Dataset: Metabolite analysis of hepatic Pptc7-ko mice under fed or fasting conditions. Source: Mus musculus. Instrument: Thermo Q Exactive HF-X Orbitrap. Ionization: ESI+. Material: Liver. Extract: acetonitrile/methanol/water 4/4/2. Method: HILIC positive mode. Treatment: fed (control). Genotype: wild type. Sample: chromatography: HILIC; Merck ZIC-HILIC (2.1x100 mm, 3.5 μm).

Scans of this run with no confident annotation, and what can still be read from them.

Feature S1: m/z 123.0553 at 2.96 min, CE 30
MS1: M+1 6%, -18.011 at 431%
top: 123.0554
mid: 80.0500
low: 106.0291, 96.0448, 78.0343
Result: Likely Nicotinamide, NC(=O)c1cccnc1 or a close isomer (C6H6N2O, [M+H]+). Likely class: Pyridines and derivatives. Confidence 0.72.
Ranked candidates for C6H6N2O [M+H]+: Nicotinamide, NC(=O)c1cccnc1, p=45%; not listed, p=55%
Assigned peaks: 78.0343 C5H4N+ (loss of CH3NO); 80.0500 C5H6N+ (loss of HNCO); 96.0448 C5H6NO+ (loss of HCN); 106.0291 C6H4NO+ (loss of NH3); 123.0554 C6H7N2O+ (precursor)

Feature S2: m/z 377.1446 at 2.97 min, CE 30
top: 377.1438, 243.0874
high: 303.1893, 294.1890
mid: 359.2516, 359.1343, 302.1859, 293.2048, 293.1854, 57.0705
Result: Unknown. The spectrum may be mixed.

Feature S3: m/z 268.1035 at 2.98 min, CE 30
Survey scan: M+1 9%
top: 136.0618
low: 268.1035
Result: Composition C10H14N5O4+; not identified further. This scan alone may not settle the call. Confidence 0.98.
Ranked candidates for C10H13N5O4 [M+H]+: Adenosine, Nc1ncnc2c1ncn2C1OC(CO)C(O)C1O, p=25%; 2-(hydroxymethyl)-5-(2-imino-1H-purin-9-yl)oxolane-3,4-diol, N=c1nc2c(c[nH]1)ncn2C1OC(CO)C(O)C1O, p=6%; Nc1nncc2c1ncn2C1OC(CO)C(O)C1O, p=3%; not listed, p=66%
Assigned peaks: 136.0618 C5H6N5+; 268.1035 C10H14N5O4+ (precursor)

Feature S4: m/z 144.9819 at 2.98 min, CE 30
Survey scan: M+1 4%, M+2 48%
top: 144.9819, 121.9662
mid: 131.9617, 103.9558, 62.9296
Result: Likely inorganic or metal-containing ion. Confidence 0.80.

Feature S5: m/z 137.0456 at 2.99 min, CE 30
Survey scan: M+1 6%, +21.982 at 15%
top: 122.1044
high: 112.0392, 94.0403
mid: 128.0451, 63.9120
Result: Ion C5H5N4O+, likely [M+H]+ of C5H4N4O; structure open. Much of the strong signal is not assigned to this ion.

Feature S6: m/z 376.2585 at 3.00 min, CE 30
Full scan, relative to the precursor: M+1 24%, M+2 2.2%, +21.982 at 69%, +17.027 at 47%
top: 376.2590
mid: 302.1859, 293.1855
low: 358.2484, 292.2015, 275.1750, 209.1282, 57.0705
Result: [M+H]+ of C21H33N3O3, probably CC(C)(C)C(=O)Nc1cc(NC(=O)C(C)(C)C)cc(NC(=O)C(C)(C)C)c1. Likely class: Benzene and substituted derivatives. Confidence 0.76.
Ranked candidates for C21H33N3O3 [M+H]+: CC(C)(C)C(=O)Nc1cc(NC(=O)C(C)(C)C)cc(NC(=O)C(C)(C)C)c1, p=76%; not listed, p=24%
Assigned peaks: 57.0705 C4H9+ (piece *C(C)(C)C); 209.1282 C11H17N2O2+; 275.1750 C16H23N2O2+ (piece *c1cc(NC(=O)C(C)(C)C)cc(NC(=O)C(C)(C)C)c1); 292.2015 C16H26N3O2+ (piece *Nc1cc(NC(=O)C(C)(C)C)cc(NC(=O)C(C)(C)C)c1); 293.1855 C16H25N2O3+ (loss of C5H9N); 302.1859 C17H24N3O2+ (loss of C4H10O); 358.2484 C21H32N3O2+ (loss of H2O); 376.2590 C21H34N3O3+ (precursor)

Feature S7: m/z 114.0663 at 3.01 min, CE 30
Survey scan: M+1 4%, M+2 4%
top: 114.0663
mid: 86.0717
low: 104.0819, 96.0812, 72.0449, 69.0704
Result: Tentatively Creatinine, CN1CC(=O)NC1=N or a related isomer (C4H7N3O, [M+H]+). Likely class: Carboxylic acids and derivatives. Confidence 0.53.
Ranked candidates: Creatinine, CN1CC(=O)NC1=N as [M+H]+, p=27%; Creatine, CN(CC(=O)O)C(=N)N as [M+H-H2O]+, p=7%; not listed, p=66%
Assigned peaks: 72.0449 C3H6NO+ (loss of CH2N2); 86.0717 C3H8N3+ (loss of CO); 114.0663 C4H8N3O+ (precursor)

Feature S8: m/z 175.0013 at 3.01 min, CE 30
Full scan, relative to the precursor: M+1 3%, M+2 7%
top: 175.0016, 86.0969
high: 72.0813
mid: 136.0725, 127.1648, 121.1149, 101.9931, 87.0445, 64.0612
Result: Composition C5H4KN4O+; not identified further. Another ion of the same compound would help confirm this.

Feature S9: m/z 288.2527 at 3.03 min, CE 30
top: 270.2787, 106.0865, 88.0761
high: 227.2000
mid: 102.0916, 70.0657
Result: Likely Lauryl diethanolamide, CCCCCCCCCCCC(=O)N(CCO)CCO or a close isomer (C16H33NO3, [M+H]+). Confidence 0.71. The spectrum may be mixed.
Ranked candidates for C16H33NO3 [M+H]+: Lauryl diethanolamide, CCCCCCCCCCCC(=O)N(CCO)CCO, p=71%; not listed, p=29%
Assigned peaks: 70.0657 C4H8N+; 88.0761 C4H10NO+; 102.0916 C5H12NO+; 106.0865 C4H12NO2+; 227.2000 C14H27O2+ (loss of C2H7NO)

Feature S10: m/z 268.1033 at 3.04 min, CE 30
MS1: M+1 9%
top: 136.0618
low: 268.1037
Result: Composition C10H14N5O4+; not identified further. This scan alone may not settle the call. Confidence 0.98.
Ranked candidates for C10H13N5O4 [M+H]+: Adenosine, Nc1ncnc2c1ncn2C1OC(CO)C(O)C1O, p=25%; 2-(hydroxymethyl)-5-(2-imino-1H-purin-9-yl)oxolane-3,4-diol, N=c1nc2c(c[nH]1)ncn2C1OC(CO)C(O)C1O, p=8%; 2-(6-aminopurin-9-yl)-5-methoxyoxolane-3,4-diol, COC1OC(n2cnc3c(N)ncnc32)C(O)C1O, p=4%; not listed, p=63%
Assigned peaks: 136.0618 C5H6N5+; 268.1037 C10H14N5O4+ (precursor)

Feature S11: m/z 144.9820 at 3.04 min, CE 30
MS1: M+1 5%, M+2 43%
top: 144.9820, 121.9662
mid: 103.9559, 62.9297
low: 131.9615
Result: Likely inorganic or metal-containing ion. Confidence 0.80.

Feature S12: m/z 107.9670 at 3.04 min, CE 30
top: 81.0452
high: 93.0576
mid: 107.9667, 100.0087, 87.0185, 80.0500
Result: No annotation.

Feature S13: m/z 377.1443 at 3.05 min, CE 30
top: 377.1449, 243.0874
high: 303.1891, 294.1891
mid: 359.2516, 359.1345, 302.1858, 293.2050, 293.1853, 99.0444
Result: [M+H]+ of C17H20N4O6, probably Riboflavin, Cc1cc2nc3c(=O)[nH]c(=O)nc-3n(CC(O)C(O)C(O)CO)c2cc1C. Likely class: Pteridines and derivatives. Confidence 0.88. The spectrum may be mixed.
Ranked candidates for C17H20N4O6 [M+H]+: Riboflavin, Cc1cc2nc3c(=O)[nH]c(=O)nc-3n(CC(O)C(O)C(O)CO)c2cc1C, p=88%; not listed, p=12%
Assigned peaks: 99.0444 C5H7O2+; 359.1345 C17H19N4O5+ (loss of H2O); 377.1449 C17H21N4O6+ (precursor)

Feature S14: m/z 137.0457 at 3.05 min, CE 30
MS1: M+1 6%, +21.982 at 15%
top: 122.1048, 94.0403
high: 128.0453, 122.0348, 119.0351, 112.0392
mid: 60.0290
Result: Ion C5H5N4O+, likely [M+H]+ of C5H4N4O; structure open.

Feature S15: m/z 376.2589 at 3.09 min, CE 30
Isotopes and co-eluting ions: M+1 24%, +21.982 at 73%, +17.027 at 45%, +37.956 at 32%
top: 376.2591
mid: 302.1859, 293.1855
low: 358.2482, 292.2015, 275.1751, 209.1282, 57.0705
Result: [M+H]+ of C21H33N3O3, probably CC(C)(C)C(=O)Nc1cc(NC(=O)C(C)(C)C)cc(NC(=O)C(C)(C)C)c1. Likely class: Benzene and substituted derivatives. Confidence 0.76.
Ranked candidates for C21H33N3O3 [M+H]+: CC(C)(C)C(=O)Nc1cc(NC(=O)C(C)(C)C)cc(NC(=O)C(C)(C)C)c1, p=76%; not listed, p=24%
Assigned peaks: 57.0705 C4H9+ (piece *C(C)(C)C); 209.1282 C11H17N2O2+; 275.1751 C16H23N2O2+ (piece *c1cc(NC(=O)C(C)(C)C)cc(NC(=O)C(C)(C)C)c1); 292.2015 C16H26N3O2+ (piece *Nc1cc(NC(=O)C(C)(C)C)cc(NC(=O)C(C)(C)C)c1); 293.1855 C16H25N2O3+ (loss of C5H9N); 302.1859 C17H24N3O2+ (loss of C4H10O); 358.2482 C21H32N3O2+ (loss of H2O); 376.2591 C21H34N3O3+ (precursor)

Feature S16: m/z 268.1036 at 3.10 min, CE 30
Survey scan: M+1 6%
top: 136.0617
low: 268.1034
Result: [M+H]+ of C10H13N5O4; best candidate, uncertain: Adenosine, Nc1ncnc2c1ncn2C1OC(CO)C(O)C1O. This scan alone may not settle the call. Confidence 0.63.
Ranked candidates for C10H13N5O4 [M+H]+: Adenosine, Nc1ncnc2c1ncn2C1OC(CO)C(O)C1O, p=63%; not listed, p=37%
Assigned peaks: 136.0617 C5H6N5+; 268.1034 C10H14N5O4+ (precursor)

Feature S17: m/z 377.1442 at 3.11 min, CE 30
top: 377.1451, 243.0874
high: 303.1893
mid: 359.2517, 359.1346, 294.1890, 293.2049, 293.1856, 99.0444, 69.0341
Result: [M+H]+ of C17H20N4O6, probably Riboflavin, Cc1cc2nc3c(=O)[nH]c(=O)nc-3n(CC(O)C(O)C(O)CO)c2cc1C. Likely class: Pteridines and derivatives. Confidence 0.88. The spectrum may be mixed.
Ranked candidates for C17H20N4O6 [M+H]+: Riboflavin, Cc1cc2nc3c(=O)[nH]c(=O)nc-3n(CC(O)C(O)C(O)CO)c2cc1C, p=88%; not listed, p=12%
Assigned peaks: 69.0341 C4H5O+; 99.0444 C5H7O2+; 359.1346 C17H19N4O5+ (loss of H2O); 377.1451 C17H21N4O6+ (precursor)

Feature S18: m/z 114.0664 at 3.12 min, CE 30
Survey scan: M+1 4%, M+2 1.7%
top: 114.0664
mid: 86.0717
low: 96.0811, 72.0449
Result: Ion C4H8N3O+, likely [M+H]+ of C4H7N3O; structure open. Confidence 0.72.
Ranked candidates for C4H7N3O [M+H]+: Creatinine, CN1CC(=O)NC1=N, p=27%; not listed, p=73%
Assigned peaks: 72.0449 C3H6NO+ (loss of CH2N2); 86.0717 C3H8N3+ (loss of CO); 114.0664 C4H8N3O+ (precursor)

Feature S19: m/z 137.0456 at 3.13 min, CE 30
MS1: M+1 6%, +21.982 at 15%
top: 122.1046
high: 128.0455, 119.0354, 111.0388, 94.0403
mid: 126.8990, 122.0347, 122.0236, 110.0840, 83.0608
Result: Ion C5H5N4O+, likely [M+H]+ of C5H4N4O; structure open. Much of the strong signal is not assigned to this ion.

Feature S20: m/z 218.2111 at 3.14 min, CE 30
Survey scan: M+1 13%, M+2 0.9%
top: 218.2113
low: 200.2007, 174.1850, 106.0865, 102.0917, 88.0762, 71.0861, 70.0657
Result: [M+H]+ of C12H27NO2; best candidate, uncertain: 2-[2-hydroxyethyl(octyl)amino]ethanol, CCCCCCCCN(CCO)CCO. Likely class: Organonitrogen compounds. Confidence 0.58.
Ranked candidates: 2-[2-hydroxyethyl(octyl)amino]ethanol, CCCCCCCCN(CCO)CCO as [M+H]+, p=58%; Dodecanoic acid, CCCCCCCCCCCC(=O)O as [M+NH4]+, p=7%; not listed, p=35%
Assigned peaks: 70.0657 C4H8N+; 71.0861 C5H11+; 88.0762 C4H10NO+; 102.0917 C5H12NO+; 106.0865 C4H12NO2+; 174.1850 C10H24NO+ (loss of C2H4O); 200.2007 C12H26NO+ (loss of H2O); 218.2113 C12H28NO2+ (precursor)

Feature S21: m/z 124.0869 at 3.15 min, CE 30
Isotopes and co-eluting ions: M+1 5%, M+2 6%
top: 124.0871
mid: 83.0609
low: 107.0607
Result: Composition C6H10N3+; not identified further. This scan alone may not settle the call. Confidence 0.98.
Assigned peaks: 83.0609 C4H7N2+ (loss of C2H3N); 107.0607 C6H7N2+ (loss of NH3); 124.0871 C6H10N3+ (precursor)

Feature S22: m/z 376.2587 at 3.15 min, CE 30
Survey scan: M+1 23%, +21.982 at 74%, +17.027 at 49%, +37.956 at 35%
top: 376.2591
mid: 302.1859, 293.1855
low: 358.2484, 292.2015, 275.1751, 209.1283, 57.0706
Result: [M+H]+ of C21H33N3O3, probably CC(C)(C)C(=O)Nc1cc(NC(=O)C(C)(C)C)cc(NC(=O)C(C)(C)C)c1. Likely class: Benzene and substituted derivatives. Confidence 0.76.
Ranked candidates for C21H33N3O3 [M+H]+: CC(C)(C)C(=O)Nc1cc(NC(=O)C(C)(C)C)cc(NC(=O)C(C)(C)C)c1, p=76%; not listed, p=24%
Assigned peaks: 57.0706 C4H9+ (piece *C(C)(C)C); 209.1283 C11H17N2O2+; 275.1751 C16H23N2O2+ (piece *c1cc(NC(=O)C(C)(C)C)cc(NC(=O)C(C)(C)C)c1); 292.2015 C16H26N3O2+ (piece *Nc1cc(NC(=O)C(C)(C)C)cc(NC(=O)C(C)(C)C)c1); 293.1855 C16H25N2O3+ (loss of C5H9N); 302.1859 C17H24N3O2+ (loss of C4H10O); 358.2484 C21H32N3O2+ (loss of H2O); 376.2591 C21H34N3O3+ (precursor)

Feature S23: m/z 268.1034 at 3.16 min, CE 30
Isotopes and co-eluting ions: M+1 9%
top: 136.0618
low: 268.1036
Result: [M+H]+ of C10H13N5O4; best candidate, uncertain: Adenosine, Nc1ncnc2c1ncn2C1OC(CO)C(O)C1O. Confidence 0.68.
Ranked candidates for C10H13N5O4 [M+H]+: Adenosine, Nc1ncnc2c1ncn2C1OC(CO)C(O)C1O, p=68%; not listed, p=32%
Assigned peaks: 136.0618 C5H6N5+; 268.1036 C10H14N5O4+ (precursor)

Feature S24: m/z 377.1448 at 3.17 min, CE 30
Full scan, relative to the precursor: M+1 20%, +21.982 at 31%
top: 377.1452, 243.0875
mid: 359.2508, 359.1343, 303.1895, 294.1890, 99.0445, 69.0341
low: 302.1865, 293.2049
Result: [M+H]+ of C17H20N4O6, probably Riboflavin, Cc1cc2nc3c(=O)[nH]c(=O)nc-3n(CC(O)C(O)C(O)CO)c2cc1C. Likely class: Pteridines and derivatives. Confidence 0.88.
Ranked candidates for C17H20N4O6 [M+H]+: Riboflavin, Cc1cc2nc3c(=O)[nH]c(=O)nc-3n(CC(O)C(O)C(O)CO)c2cc1C, p=88%; not listed, p=12%
Assigned peaks: 69.0341 C4H5O+; 99.0445 C5H7O2+; 359.1343 C17H19N4O5+ (loss of H2O); 377.1452 C17H21N4O6+ (precursor)

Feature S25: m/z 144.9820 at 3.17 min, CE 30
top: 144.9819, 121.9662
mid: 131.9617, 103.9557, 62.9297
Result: Likely inorganic or metal-containing ion. Confidence 0.80.

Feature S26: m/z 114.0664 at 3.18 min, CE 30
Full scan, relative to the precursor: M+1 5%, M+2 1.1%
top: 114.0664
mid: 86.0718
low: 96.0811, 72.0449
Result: Ion C4H8N3O+, likely [M+H]+ of C4H7N3O; structure open. Confidence 0.77.
Ranked candidates for C4H7N3O [M+H]+: Creatinine, CN1CC(=O)NC1=N, p=27%; not listed, p=73%
Assigned peaks: 72.0449 C3H6NO+ (loss of CH2N2); 86.0718 C3H8N3+ (loss of CO); 114.0664 C4H8N3O+ (precursor)

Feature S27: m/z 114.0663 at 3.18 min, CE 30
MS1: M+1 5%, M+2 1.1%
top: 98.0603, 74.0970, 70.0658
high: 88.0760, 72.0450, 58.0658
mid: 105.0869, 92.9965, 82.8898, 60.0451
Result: Best ion formula, uncertain: C4H8N3O+. Much of the strong signal is not assigned to this ion.

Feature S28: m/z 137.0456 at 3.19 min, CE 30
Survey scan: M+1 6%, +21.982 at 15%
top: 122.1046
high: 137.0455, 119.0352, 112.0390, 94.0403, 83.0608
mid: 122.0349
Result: Composition C5H5N4O+; not identified further.

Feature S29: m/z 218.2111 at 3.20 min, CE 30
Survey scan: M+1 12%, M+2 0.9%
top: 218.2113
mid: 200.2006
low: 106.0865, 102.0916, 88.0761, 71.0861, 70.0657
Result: [M+H]+ of C12H27NO2; best candidate, uncertain: 2-[2-hydroxyethyl(octyl)amino]ethanol, CCCCCCCCN(CCO)CCO. Likely class: Organonitrogen compounds. Confidence 0.57.
Ranked candidates: 2-[2-hydroxyethyl(octyl)amino]ethanol, CCCCCCCCN(CCO)CCO as [M+H]+, p=57%; Dodecanoic acid, CCCCCCCCCCCC(=O)O as [M+NH4]+, p=7%; not listed, p=36%
Assigned peaks: 70.0657 C4H8N+; 71.0861 C5H11+; 88.0761 C4H10NO+; 102.0916 C5H12NO+; 106.0865 C4H12NO2+; 200.2006 C12H26NO+ (loss of H2O); 218.2113 C12H28NO2+ (precursor)

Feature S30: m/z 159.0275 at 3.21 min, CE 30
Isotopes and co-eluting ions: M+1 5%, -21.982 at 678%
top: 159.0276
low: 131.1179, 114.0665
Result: Composition C5H4N4NaO+; not identified further. Another ion of the same compound would help confirm this.

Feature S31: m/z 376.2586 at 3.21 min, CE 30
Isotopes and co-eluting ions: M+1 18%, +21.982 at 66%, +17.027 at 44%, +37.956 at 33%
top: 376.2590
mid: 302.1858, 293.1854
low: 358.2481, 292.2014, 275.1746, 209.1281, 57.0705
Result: [M+H]+ of C21H33N3O3, probably CC(C)(C)C(=O)Nc1cc(NC(=O)C(C)(C)C)cc(NC(=O)C(C)(C)C)c1. Likely class: Benzene and substituted derivatives. Confidence 0.76.
Ranked candidates for C21H33N3O3 [M+H]+: CC(C)(C)C(=O)Nc1cc(NC(=O)C(C)(C)C)cc(NC(=O)C(C)(C)C)c1, p=76%; not listed, p=24%
Assigned peaks: 57.0705 C4H9+ (piece *C(C)(C)C); 209.1281 C11H17N2O2+; 292.2014 C16H26N3O2+ (piece *Nc1cc(NC(=O)C(C)(C)C)cc(NC(=O)C(C)(C)C)c1); 293.1854 C16H25N2O3+ (loss of C5H9N); 302.1858 C17H24N3O2+ (loss of C4H10O); 376.2590 C21H34N3O3+ (precursor)

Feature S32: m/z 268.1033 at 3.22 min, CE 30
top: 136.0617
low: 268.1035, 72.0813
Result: [M+H]+ of C10H13N5O4; best candidate, uncertain: Adenosine, Nc1ncnc2c1ncn2C1OC(CO)C(O)C1O. Confidence 0.68.
Ranked candidates for C10H13N5O4 [M+H]+: Adenosine, Nc1ncnc2c1ncn2C1OC(CO)C(O)C1O, p=68%; not listed, p=32%
Assigned peaks: 136.0617 C5H6N5+; 268.1035 C10H14N5O4+ (precursor)

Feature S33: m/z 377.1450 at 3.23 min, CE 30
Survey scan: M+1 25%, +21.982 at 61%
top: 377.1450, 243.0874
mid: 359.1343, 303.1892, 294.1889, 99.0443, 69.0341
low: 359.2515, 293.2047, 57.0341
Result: [M+H]+ of C17H20N4O6, probably Riboflavin, Cc1cc2nc3c(=O)[nH]c(=O)nc-3n(CC(O)C(O)C(O)CO)c2cc1C. Likely class: Pteridines and derivatives. Confidence 0.88.
Ranked candidates for C17H20N4O6 [M+H]+: Riboflavin, Cc1cc2nc3c(=O)[nH]c(=O)nc-3n(CC(O)C(O)C(O)CO)c2cc1C, p=88%; not listed, p=12%
Assigned peaks: 57.0341 C3H5O+; 69.0341 C4H5O+; 99.0443 C5H7O2+; 359.1343 C17H19N4O5+ (loss of H2O); 377.1450 C17H21N4O6+ (precursor)

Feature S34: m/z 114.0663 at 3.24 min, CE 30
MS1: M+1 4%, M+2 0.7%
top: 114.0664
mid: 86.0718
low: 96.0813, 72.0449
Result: Ion C4H8N3O+, likely [M+H]+ of C4H7N3O; structure open. Confidence 0.77.
Ranked candidates for C4H7N3O [M+H]+: Creatinine, CN1CC(=O)NC1=N, p=27%; not listed, p=73%
Assigned peaks: 72.0449 C3H6NO+ (loss of CH2N2); 86.0718 C3H8N3+ (loss of CO); 114.0664 C4H8N3O+ (precursor)
